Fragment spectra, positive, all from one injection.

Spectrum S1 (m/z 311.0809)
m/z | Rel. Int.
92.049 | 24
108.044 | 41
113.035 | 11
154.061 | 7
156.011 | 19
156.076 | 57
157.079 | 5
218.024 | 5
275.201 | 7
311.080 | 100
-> Likely Sulfadimethoxine, COc1cc(NS(=O)(=O)c2ccc(N)cc2)nc(OC)n1 (C12H14N4O4S, [M+H]+). Class: Benzene and substituted derivatives. Confidence 0.76. Eluted at 5.8 min.
Peaks: 92.049: C6H6N+; 108.044: C6H6NO+; 113.035: C4H5N2O2+ loss of C8H10N2O2S; 154.061: C6H8N3O2+ loss of C6H7NO2S; 156.011: C6H6NO2S+ loss of C6H9N3O2; 156.076: C6H10N3O2+ loss of C6H5NO2S; 311.080: C12H15N4O4S+ (precursor)
Ranked candidates for C12H14N4O4S [M+H]+: Sulfadimethoxine, COc1cc(NS(=O)(=O)c2ccc(N)cc2)nc(OC)n1: 0.76; sulphamoprine, COc1cc(OC)nc(NS(=O)(=O)c2ccc(N)cc2)n1: 0.09; Sulfadoxine, COc1ncnc(NS(=O)(=O)c2ccc(N)cc2)c1OC: 0.05; something else: 0.10

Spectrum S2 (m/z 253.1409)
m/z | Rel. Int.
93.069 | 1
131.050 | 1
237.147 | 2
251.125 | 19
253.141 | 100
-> Tentative composition C12H22NaO4+. A better scan would help confirm this. Eluted at 5.6 min.

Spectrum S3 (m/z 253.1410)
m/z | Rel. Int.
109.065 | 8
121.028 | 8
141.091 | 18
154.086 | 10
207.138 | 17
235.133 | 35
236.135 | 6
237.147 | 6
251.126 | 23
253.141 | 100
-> The ion is C12H22NaO4+. A better scan would help confirm this. Eluted at 5.8 min.

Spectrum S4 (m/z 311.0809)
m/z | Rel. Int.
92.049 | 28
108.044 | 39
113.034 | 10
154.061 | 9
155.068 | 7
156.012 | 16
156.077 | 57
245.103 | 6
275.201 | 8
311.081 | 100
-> Likely Sulfadimethoxine, COc1cc(NS(=O)(=O)c2ccc(N)cc2)nc(OC)n1 (C12H14N4O4S, [M+H]+). Class: Benzene and substituted derivatives. Confidence 0.76. Eluted at 5.8 min.
Peaks: 92.049: C6H6N+; 108.044: C6H6NO+; 113.034: C4H5N2O2+ loss of C8H10N2O2S; 154.061: C6H8N3O2+ loss of C6H7NO2S; 155.068: C6H9N3O2+•; 156.012: C6H6NO2S+ loss of C6H9N3O2; 156.077: C6H10N3O2+ loss of C6H5NO2S; 245.103: C12H13N4O2+ loss of H2O2S; 311.081: C12H15N4O4S+ (precursor)
Ranked candidates for C12H14N4O4S [M+H]+: Sulfadimethoxine, COc1cc(NS(=O)(=O)c2ccc(N)cc2)nc(OC)n1: 0.76; sulphamoprine, COc1cc(OC)nc(NS(=O)(=O)c2ccc(N)cc2)n1: 0.09; Sulfadoxine, COc1ncnc(NS(=O)(=O)c2ccc(N)cc2)c1OC: 0.05; something else: 0.10

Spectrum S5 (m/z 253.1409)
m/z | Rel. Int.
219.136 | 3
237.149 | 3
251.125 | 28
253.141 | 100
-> Tentative composition C12H22NaO4+. Eluted at 5.5 min.

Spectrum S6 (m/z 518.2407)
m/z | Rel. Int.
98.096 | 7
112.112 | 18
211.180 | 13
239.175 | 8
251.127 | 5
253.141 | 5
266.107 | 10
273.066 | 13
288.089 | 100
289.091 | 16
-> Low-mass fragments fit 112.112 C7H14N+, 98.096 C6H12N+. No confident formula. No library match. Eluted at 5.7 min.

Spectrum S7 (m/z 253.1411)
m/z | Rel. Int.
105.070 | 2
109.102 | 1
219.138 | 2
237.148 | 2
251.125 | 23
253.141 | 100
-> Tentative composition C12H22NaO4+. Eluted at 5.5 min.

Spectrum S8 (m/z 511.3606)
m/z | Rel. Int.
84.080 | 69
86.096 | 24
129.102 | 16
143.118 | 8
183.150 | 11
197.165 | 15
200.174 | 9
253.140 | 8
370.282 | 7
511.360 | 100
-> Low-mass fragments fit 143.118 C7H15N2O+, 129.102 C6H13N2O+, 86.096 C5H12N+, 84.080 C5H10N+. Possible markers: 86.096 (leucine or isoleucine immonium), 84.080 (lysine or pipecolate immonium). Ranked ion formulas (unconfirmed): C25H47N6O5+, score 0.11. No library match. Eluted at 5.6 min.

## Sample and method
MS platform: impact II
Method: positive mode, impact II
Run type: blank
Title: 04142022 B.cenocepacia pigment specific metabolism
